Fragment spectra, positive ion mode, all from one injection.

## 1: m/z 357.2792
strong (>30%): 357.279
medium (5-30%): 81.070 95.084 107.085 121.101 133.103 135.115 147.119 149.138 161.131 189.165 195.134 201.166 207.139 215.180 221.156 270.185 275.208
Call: The ion is C24H37O2+. tR 3.7 min.

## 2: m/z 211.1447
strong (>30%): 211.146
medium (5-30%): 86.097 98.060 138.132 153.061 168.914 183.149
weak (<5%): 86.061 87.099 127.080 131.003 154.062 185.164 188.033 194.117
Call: Precursor loses CO to 183.149. Low-mass fragments fit 86.097 C5H12N+, 86.061 C4H8NO+. tR 3.6 min.

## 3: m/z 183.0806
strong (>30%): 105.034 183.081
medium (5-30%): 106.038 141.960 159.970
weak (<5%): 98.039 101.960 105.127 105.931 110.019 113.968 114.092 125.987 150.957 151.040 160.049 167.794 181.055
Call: Likely Benzophenone, O=C(c1ccccc1)c1ccccc1 (C13H10O, [M+H]+). This scan alone may not settle the call. Confidence 0.87. tR 3.8 min.
Peak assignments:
183.081 C13H11O+ (precursor)
105.034 C7H5O+ benzoyl
Structure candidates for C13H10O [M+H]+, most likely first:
Benzophenone, O=C(c1ccccc1)c1ccccc1, p=87%
other, p=13%

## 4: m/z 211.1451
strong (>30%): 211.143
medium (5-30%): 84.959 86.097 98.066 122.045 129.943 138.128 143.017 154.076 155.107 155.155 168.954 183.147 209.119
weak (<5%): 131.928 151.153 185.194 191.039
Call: The ion is C11H19N2O2+. This scan alone may not settle the call. tR 3.6 min.

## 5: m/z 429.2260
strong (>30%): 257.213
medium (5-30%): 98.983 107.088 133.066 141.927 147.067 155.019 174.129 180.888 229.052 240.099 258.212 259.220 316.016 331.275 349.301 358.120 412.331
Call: Ion formula probably C18H38O9P+. Confidence 0.84. tR 3.8 min.
Peak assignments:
257.213 C15H29O3+ (C3H9O6P lost)
133.066 C9H9O+
98.983 H4O4P+

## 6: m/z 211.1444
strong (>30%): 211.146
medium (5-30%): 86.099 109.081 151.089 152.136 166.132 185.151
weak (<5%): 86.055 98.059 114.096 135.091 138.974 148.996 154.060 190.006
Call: The ion is C11H19N2O2+. This scan alone may not settle the call. tR 3.6 min.

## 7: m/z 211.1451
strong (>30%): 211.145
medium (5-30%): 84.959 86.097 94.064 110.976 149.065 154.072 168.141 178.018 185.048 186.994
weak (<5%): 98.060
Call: The ion is C11H19N2O2+. This scan alone may not settle the call. tR 3.8 min.

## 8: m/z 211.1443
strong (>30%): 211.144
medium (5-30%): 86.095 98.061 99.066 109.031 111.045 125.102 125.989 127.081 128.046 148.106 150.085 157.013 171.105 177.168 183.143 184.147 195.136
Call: The ion is C11H19N2O2+. This scan alone may not settle the call. tR 3.7 min.

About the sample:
Study organism: Homo sapiens
Acquired on: maXis
Material: culture supernatant
Setting: anaerobic
Extract: SPE, 100% methanol elution
Strain: Fusobacterium periodonticum 1 A 54/D10
Medium: reinforced clostridial medium
Method: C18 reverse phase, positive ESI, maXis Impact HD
Dataset: HMP cultures full set
Tags: bacteria, cultures, gut
